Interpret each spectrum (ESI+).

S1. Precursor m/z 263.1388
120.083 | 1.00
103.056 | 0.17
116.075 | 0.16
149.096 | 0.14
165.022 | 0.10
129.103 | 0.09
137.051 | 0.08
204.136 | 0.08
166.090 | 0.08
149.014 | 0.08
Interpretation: Ion C14H19N2O3+, likely [M+H]+ of C14H18N2O3; structure open. Much of the strong signal is not assigned to this ion. Eluted at 132 s.

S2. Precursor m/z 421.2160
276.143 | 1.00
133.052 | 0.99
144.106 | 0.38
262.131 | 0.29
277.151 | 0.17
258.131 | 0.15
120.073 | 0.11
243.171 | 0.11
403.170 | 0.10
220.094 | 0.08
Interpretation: No confident formula. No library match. Eluted at 158 s.

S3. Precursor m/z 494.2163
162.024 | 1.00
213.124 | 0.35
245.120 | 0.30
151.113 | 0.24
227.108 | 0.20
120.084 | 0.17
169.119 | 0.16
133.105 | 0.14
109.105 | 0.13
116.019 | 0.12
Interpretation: Ion C20H36N3O9S+, likely [M+H]+ of C20H35N3O9S; structure open. Confidence 0.71. Eluted at 175 s.
Fragment ions: 213.124 C10H17N2O3+; 162.024 C5H8NO3S+; 151.113 C10H15O+; 133.105 C7H17S+; 120.084 C5H14NS+

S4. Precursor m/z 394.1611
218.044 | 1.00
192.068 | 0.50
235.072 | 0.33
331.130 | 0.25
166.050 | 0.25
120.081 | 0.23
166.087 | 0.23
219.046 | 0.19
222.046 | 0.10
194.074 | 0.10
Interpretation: Best ion formula, uncertain: C21H25NNaO5+. Confidence 0.58. Eluted at 182 s.
Fragment ions: 192.068 C10H10NO3+; 166.087 C9H12NO2+; 166.050 C8H8NO3+; 120.081 C8H10N+

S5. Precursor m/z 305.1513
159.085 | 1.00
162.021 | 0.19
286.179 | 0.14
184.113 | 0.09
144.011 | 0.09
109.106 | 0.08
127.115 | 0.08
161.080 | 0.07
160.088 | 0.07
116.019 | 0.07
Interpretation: Ion C13H25N2O4S+, likely [M+H]+ of C13H24N2O4S; structure open. Class: Carboxylic acids and derivatives. This scan alone may not settle the call. Confidence 0.82. Eluted at 195 s.
Fragment ions: 159.085 C8H15OS+ (loss of C5H10N2O3)
Chance of each structure for C13H24N2O4S [M+H]+: CCCCCC(=O)CCSCC(N)C(=O)NCC(=O)O (in silico) (0.18); none of these (0.82)

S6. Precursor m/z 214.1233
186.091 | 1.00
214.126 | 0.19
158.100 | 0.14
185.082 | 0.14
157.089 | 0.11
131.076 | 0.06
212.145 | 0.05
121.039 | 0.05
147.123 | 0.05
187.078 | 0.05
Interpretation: Best ion formula, uncertain: C14H16NO+. This spectrum alone may not be enough to confirm it. Eluted at 209 s.

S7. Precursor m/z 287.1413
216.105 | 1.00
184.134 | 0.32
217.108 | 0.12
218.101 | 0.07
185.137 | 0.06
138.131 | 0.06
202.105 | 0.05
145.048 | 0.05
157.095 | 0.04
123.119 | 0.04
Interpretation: Best ion formula, uncertain: C16H19N2O3+. Much of the strong signal is not assigned to this ion. Eluted at 211 s.

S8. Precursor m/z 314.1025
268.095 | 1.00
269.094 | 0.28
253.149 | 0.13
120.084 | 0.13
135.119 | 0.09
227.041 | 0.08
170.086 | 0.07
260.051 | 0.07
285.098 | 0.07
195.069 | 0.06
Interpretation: Composition C17H16NO5+; not identified further. This scan alone may not settle the call. Eluted at 217 s.

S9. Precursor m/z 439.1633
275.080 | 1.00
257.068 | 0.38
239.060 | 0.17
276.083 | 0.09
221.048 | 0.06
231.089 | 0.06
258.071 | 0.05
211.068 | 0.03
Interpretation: Ranked ion formulas (unconfirmed): C19H27N4O6S+ (score 0.12, explains 93%). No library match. Eluted at 219 s.

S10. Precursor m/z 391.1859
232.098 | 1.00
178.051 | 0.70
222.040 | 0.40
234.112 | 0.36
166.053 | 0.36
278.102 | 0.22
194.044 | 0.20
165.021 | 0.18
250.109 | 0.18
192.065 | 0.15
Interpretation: Best ion formula, uncertain: C20H27N2O6+. Confidence 0.53. Eluted at 237 s.
Fragment ions: 278.102 C14H16NO5+ (loss of C6H11NO); 250.109 C13H16NO4+ (loss of C7H11NO2); 234.112 C13H16NO3+ (loss of C7H11NO3); 232.098 C13H14NO3+ (loss of C7H13NO3); 222.040 C10H8NO5+ (loss of C10H19NO); 178.051 C9H8NO3+; 166.053 C11H6N2+•

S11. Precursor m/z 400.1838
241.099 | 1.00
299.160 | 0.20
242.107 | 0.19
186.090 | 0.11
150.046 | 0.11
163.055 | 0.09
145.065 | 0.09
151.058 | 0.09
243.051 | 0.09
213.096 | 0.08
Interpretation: Best ion formula, uncertain: C21H26N3O5+. This scan alone may not settle the call. Confidence 0.84. Eluted at 250 s.
Fragment ions: 242.107 C14H14N2O2+•; 241.099 C14H13N2O2+ (loss of C7H13NO3); 163.055 C13H7+; 145.065 C10H9O+

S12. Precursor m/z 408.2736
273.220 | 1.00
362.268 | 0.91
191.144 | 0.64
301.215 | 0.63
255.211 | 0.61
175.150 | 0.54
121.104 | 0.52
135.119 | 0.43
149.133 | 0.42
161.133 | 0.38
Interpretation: Small ions: 161.133 C12H17+, 149.133 C11H17+. No confident formula. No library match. Eluted at 303 s.

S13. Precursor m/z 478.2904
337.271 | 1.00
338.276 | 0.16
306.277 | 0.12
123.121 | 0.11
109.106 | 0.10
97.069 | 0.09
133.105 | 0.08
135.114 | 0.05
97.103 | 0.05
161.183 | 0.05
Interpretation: Composition C23H45NO7P+; not identified further. This scan alone may not settle the call. Eluted at 342 s.

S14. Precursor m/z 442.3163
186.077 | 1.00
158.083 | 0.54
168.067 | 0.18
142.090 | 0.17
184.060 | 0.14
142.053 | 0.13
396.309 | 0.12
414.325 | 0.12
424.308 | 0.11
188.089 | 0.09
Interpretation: Best ion formula, uncertain: C24H44NO6+. Confidence 0.78. Eluted at 384 s.
Fragment ions: 424.308 C24H42NO5+ (loss of H2O); 414.325 C23H44NO5+ (loss of CO); 186.077 C8H12NO4+; 168.067 C8H10NO3+; 158.083 C7H12NO3+

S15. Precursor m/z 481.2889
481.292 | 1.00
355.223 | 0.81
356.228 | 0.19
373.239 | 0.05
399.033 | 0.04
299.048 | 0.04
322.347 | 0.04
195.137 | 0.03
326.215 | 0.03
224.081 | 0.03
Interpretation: Best ion formula, uncertain: C28H42NaO5+. This scan alone may not settle the call. Eluted at 440 s.

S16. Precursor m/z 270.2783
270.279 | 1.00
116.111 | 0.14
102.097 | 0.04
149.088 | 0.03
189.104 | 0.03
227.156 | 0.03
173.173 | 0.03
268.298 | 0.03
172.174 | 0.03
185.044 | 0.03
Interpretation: Best ion formula, uncertain: C17H36NO+. This scan alone may not settle the call. Eluted at 443 s.

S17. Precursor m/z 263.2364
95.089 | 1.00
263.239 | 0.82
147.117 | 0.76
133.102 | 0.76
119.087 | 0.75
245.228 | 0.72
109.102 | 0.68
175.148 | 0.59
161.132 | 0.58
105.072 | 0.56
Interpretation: Composition C18H31O+; not identified further. This scan alone may not settle the call. Eluted at 444 s.

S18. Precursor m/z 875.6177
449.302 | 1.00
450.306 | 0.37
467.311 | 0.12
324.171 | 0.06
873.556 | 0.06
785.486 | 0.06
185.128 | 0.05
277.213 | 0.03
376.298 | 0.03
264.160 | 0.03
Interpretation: Best ion formula, uncertain: C56H84NaO6+. This scan alone may not settle the call. Eluted at 477 s.

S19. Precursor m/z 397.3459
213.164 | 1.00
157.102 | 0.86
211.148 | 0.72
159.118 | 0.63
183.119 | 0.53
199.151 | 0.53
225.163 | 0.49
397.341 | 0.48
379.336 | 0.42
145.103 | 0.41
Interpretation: Best ion formula, uncertain: C28H45O+. Class: Steroids and steroid derivatives. Confidence 0.90. Eluted at 498 s.
Fragment ions: 379.336 C28H43+ (loss of H2O); 213.164 C16H21+ (loss of C12H24O); 211.148 C16H19+ (loss of C12H26O); 183.119 C14H15+; 159.118 C12H15+; 157.102 C12H13+
Chance of each structure: Ergosterol, CC(C)C(C)C=CC(C)C1CCC2C3=CC=C4CC(O)CCC4(C)C3CCC21C as [M+H]+ (0.07); CC(C)C(C)CCC(C)C1CC(O)C2C3C(O)C=C4CC(O)CCC4(C)C3CCC12C as [M+H-2H2O]+ (in silico) (0.04); none of these (0.89)

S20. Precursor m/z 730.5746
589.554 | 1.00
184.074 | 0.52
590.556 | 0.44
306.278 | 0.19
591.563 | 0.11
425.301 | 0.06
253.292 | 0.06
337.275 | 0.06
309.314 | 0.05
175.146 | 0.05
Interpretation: Composition C41H81NO7P+; not identified further. This scan alone may not settle the call. Eluted at 502 s.

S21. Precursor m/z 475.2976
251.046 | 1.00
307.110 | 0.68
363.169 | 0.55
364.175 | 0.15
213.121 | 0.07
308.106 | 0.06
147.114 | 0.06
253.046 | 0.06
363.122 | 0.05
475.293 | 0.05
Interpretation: Best ion formula, uncertain: C28H44O4P+. This scan alone may not settle the call. Eluted at 542 s.

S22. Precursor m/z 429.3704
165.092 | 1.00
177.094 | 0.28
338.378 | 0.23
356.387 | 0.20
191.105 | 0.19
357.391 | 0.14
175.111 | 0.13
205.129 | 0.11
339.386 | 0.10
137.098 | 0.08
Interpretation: Composition C29H49O2+; not identified further. Eluted at 547 s.

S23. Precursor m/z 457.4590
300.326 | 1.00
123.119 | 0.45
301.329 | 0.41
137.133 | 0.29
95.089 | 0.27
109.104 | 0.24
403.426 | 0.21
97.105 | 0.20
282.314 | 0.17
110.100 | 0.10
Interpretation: Small ions: 137.133 C10H17+. No confident formula. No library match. Eluted at 561 s.

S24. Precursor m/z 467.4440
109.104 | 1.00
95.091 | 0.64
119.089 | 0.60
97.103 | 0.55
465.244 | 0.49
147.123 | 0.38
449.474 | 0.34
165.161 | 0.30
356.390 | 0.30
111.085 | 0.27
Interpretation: Best ion formula, uncertain: C30H59O3+. Eluted at 564 s.

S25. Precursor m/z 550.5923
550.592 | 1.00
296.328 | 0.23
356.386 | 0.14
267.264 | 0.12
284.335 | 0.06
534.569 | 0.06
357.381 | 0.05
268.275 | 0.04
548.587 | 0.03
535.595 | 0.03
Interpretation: Best ion formula, uncertain: C37H76NO+. This scan alone may not settle the call. Eluted at 631 s.

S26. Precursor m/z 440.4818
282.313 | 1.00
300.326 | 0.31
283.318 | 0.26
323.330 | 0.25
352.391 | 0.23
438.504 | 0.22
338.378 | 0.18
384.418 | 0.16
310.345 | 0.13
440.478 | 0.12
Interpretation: Best ion formula, uncertain: C29H62NO+. Eluted at 638 s.

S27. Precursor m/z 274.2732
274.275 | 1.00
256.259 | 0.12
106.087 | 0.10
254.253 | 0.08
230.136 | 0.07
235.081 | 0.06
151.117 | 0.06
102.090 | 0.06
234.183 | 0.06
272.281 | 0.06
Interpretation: Best ion formula, uncertain: C16H36NO2+. Eluted at 737 s.

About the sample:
Listed for the study as a whole: Trachymyrmex septentrionalis, Trichoderma sp. JKS1884
Acquired on: maXis
Treatment: Trichoderma sp. JKS1884
Material: fungus garden
Extract: dichloromethane:methanol 2:1
Time: day 2
Data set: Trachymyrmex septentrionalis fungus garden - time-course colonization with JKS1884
